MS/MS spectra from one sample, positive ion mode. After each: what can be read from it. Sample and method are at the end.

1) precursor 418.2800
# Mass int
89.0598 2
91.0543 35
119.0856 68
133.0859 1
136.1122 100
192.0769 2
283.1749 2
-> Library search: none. Tentative formulas, best first: C21H40NO7+ (95% of fragment height). If C21H40NO7+: fragment formulas: 119.0856 C9H11+, 91.0543 C7H7+. Retention time: 176 s.

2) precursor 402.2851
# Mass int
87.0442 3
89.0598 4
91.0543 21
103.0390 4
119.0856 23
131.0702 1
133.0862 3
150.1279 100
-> Best ion formula, uncertain: C21H40NO6+. This spectrum alone may not be enough to confirm it. Retention time: 199 s.
Peak assignments: 150.1279: C10H16N+; 119.0856: C9H11+; 91.0543: C7H7+

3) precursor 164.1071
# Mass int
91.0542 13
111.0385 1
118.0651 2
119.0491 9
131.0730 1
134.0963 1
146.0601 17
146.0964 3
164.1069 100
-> Ion C10H14NO+, likely [M+H]+ of C10H13NO; structure open. Retention time: 121 s.
Possible structures for C10H13NO [M+H]+ (probability): 34% Methcathinone, CNC(C)C(=O)c1ccccc1; 66% something else
Peak assignments: 164.1069: C10H14NO+ precursor; 146.0964: C10H12N+; 134.0963: C9H12N+; 119.0491: C8H7O+; 118.0651: C8H8N+; 91.0542: C7H7+

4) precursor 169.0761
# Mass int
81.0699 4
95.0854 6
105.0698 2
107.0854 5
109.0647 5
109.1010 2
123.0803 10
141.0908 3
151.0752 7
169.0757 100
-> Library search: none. No formula scored well. By mass alone: 109.1010 C8H13+, 107.0854 C8H11+, 105.0698 C8H9+, 95.0854 C7H11+, 81.0699 C6H9+. Retention time: 223 s.

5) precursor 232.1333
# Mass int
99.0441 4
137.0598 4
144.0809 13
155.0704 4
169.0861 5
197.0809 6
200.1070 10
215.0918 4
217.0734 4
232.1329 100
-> Ion C14H18NO2+, likely [M+H]+ of C14H17NO2; structure open. Retention time: 180 s.
Peak assignments: 232.1329: C14H18NO2+ precursor; 200.1070: C13H14NO+; 144.0809: C10H10N+; 137.0598: C8H9O2+; 99.0441: C5H7O2+

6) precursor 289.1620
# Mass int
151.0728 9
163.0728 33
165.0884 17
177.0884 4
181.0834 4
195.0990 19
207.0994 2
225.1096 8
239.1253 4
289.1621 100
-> Composition C12H26NaO6+; not identified further. Another ion of the same compound would help confirm this. Retention time: 210 s.

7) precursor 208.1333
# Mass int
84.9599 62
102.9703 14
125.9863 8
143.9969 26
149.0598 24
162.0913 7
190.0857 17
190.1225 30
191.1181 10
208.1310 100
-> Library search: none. No formula scored well. Losses from the precursor: H2O to 190.1225, C2H6O to 162.0913, C3H9N to 149.0598. Retention time: 102 s.

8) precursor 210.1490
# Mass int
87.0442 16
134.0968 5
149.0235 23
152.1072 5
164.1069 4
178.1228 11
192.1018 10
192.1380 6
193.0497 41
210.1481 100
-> Best ion formula, uncertain: C12H20NO2+. Retention time: 139 s.

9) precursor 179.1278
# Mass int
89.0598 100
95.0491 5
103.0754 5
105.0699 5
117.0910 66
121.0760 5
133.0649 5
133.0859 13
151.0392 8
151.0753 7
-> [M+H]+ of C8H18O4; a weak lead is 2-[2-(2-Ethoxyethoxy)ethoxy]ethanol, CCOCCOCCOCCO or something close to it. Retention time: 168 s.
Possible structures for C8H18O4 [M+H]+ (probability): 27% 2-[2-(2-Ethoxyethoxy)ethoxy]ethanol, CCOCCOCCOCCO; 73% something else
Peak assignments: 133.0859: C6H13O3+; 117.0910: C6H13O2+; 103.0754: C5H11O2+; 95.0491: C6H7O+; 89.0598: C4H9O2+

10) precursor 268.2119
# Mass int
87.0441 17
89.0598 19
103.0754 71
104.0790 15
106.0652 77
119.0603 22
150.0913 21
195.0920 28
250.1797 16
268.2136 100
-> Best ion formula, uncertain: C12H30NO5+. This scan alone may not settle the call. Retention time: 225 s.
Peak assignments: 268.2136: C12H30NO5+ precursor; 103.0754: C5H11O2+; 89.0598: C4H9O2+; 87.0441: C4H7O2+

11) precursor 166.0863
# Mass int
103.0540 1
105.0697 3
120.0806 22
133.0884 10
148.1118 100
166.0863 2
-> Composition C9H12NO2+; not identified further. Some main peaks are unassigned, so the spectrum may be mixed. Retention time: 96 s.

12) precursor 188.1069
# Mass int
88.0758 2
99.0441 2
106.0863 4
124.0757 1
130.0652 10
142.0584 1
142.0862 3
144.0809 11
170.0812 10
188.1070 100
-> Best ion formula, uncertain: C12H14NO+. Retention time: 98 s.
Peak assignments: 188.1070: C12H14NO+ precursor; 144.0809: C10H10N+; 130.0652: C9H8N+; 124.0757: C7H10NO+; 88.0758: C4H10NO+

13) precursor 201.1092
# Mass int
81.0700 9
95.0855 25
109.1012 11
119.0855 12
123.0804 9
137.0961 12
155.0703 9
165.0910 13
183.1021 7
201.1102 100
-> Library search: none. No formula scored well. By mass alone: 155.0703 C8H11O3+. Retention time: 170 s.

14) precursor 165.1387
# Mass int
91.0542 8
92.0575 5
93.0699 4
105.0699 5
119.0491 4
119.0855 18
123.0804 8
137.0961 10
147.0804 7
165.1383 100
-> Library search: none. No formula scored well. By mass alone: 119.0855 C9H11+, 105.0699 C8H9+, 93.0699 C7H9+, 91.0542 C7H7+. Retention time: 192 s.

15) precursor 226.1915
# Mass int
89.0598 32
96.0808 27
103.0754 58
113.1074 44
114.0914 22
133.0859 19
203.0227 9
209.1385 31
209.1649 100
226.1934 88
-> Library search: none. No formula scored well. Losses from the precursor: NH3 to 209.1649. By mass alone: 114.0914 C6H12NO+, 113.1074 C6H13N2+, 96.0808 C6H10N+. Retention time: 145 s.

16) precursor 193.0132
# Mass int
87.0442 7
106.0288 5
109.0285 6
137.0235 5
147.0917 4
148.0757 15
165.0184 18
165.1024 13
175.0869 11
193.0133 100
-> Best ion formula, uncertain: C9H5O5+. Retention time: 117 s.

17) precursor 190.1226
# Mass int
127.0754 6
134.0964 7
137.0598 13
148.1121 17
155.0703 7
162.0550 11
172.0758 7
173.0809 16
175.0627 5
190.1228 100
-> Composition C12H16NO+; not identified further. Retention time: 166 s.

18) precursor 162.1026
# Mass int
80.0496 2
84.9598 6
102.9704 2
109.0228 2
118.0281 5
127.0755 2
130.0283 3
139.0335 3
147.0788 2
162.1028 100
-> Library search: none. No formula scored well. By mass alone: 80.0496 C5H6N+. Retention time: 96 s.

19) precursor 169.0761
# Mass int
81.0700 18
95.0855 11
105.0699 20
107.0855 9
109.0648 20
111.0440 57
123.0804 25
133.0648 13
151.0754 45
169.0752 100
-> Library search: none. No formula scored well. By mass alone: 107.0855 C8H11+, 105.0699 C8H9+, 95.0855 C7H11+, 81.0700 C6H9+. Retention time: 162 s.

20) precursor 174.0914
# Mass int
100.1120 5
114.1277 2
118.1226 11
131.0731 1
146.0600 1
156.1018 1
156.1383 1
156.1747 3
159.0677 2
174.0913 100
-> Best ion formula, uncertain: C11H12NO+. Retention time: 199 s.

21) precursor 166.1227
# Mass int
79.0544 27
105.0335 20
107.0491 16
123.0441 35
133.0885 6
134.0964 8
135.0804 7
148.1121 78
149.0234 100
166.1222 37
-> Composition C10H16NO+; not identified further. This scan alone may not settle the call. Retention time: 137 s.

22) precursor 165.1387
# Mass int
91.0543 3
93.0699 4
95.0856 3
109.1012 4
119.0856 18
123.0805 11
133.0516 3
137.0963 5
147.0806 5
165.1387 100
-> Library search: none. No formula scored well. By mass alone: 119.0856 C9H11+, 109.1012 C8H13+, 95.0856 C7H11+, 93.0699 C7H9+, 91.0543 C7H7+. Retention time: 165 s.

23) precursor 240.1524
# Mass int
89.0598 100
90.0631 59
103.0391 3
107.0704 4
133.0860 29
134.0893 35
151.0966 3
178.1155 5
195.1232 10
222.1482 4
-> [M+H]+ of C10H22O6, probably pentaethylene glycol, OCCOCCOCCOCCOCCO. Class: Organooxygen compounds. The selected precursor is its M+1 isotope peak. Retention time: 146 s.

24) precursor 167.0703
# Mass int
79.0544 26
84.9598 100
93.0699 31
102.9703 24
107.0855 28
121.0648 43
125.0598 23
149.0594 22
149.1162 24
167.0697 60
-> Composition C9H11O3+; not identified further. Retention time: 135 s.
Peak assignments: 167.0697: C9H11O3+ precursor; 149.0594: C9H9O2+; 125.0598: C7H9O2+; 121.0648: C8H9O+; 93.0699: C7H9+; 79.0544: C6H7+

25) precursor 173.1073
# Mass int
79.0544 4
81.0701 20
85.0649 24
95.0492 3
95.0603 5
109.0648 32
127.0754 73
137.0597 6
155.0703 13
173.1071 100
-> Best ion formula, uncertain: C11H13N2+. This spectrum alone may not be enough to confirm it. Some main peaks are unassigned, so the spectrum may be mixed. Retention time: 184 s.

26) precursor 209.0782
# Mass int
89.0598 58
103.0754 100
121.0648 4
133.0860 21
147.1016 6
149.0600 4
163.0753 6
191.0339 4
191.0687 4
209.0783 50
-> Best ion formula, uncertain: C9H14NaO4+. Retention time: 173 s.
Peak assignments: 209.0783: C9H14NaO4+ precursor; 191.0687: C9H12NaO3+; 149.0600: C9H9O2+; 133.0860: C6H13O3+; 121.0648: C8H9O+; 103.0754: C5H11O2+; 89.0598: C4H9O2+

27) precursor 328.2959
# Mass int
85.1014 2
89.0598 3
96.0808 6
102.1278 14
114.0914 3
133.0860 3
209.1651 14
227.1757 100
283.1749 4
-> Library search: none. Tentative formulas, best first: C18H38N3O2+ (74% of fragment height). If right, neutral C18H37N3O2, [M+H]+. If C18H38N3O2+: fragments: 227.1757 C12H23N2O2+, 102.1278 C6H16N+, 96.0808 C6H10N+. Retention time: 136 s.

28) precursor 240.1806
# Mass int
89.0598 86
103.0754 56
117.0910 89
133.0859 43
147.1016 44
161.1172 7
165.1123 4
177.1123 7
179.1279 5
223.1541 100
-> [M+NH4]+ of C10H22O5; best candidate, uncertain: 3,6,9,12-Tetraoxatetradecan-1-ol, CCOCCOCCOCCOCCO. Class: Organooxygen compounds. Retention time: 204 s.
Possible structures for C10H22O5 [M+NH4]+ (probability): 66% 3,6,9,12-Tetraoxatetradecan-1-ol, CCOCCOCCOCCOCCO; 34% something else
Peak assignments: 223.1541: C10H23O5+; 179.1279: C8H19O4+; 177.1123: C8H17O4+; 161.1172: C8H17O3+; 147.1016: C7H15O3+; 117.0910: C6H13O2+; 103.0754: C5H11O2+; 89.0598: C4H9O2+

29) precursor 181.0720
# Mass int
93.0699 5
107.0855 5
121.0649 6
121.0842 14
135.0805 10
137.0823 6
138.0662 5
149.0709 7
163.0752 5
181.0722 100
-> Best ion formula, uncertain: C7H9N4O2+. This spectrum alone may not be enough to confirm it. Retention time: 127 s.

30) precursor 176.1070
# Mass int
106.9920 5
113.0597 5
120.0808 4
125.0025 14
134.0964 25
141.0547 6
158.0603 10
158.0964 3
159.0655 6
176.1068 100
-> Composition C11H14NO+; not identified further. Retention time: 108 s.

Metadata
Source given for the study: environmental samples
Instrument: Q Exactive
Preparation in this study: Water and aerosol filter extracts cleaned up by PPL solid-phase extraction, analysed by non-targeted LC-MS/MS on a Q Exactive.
Sample metadata: material: aerosol filter extract
Dataset: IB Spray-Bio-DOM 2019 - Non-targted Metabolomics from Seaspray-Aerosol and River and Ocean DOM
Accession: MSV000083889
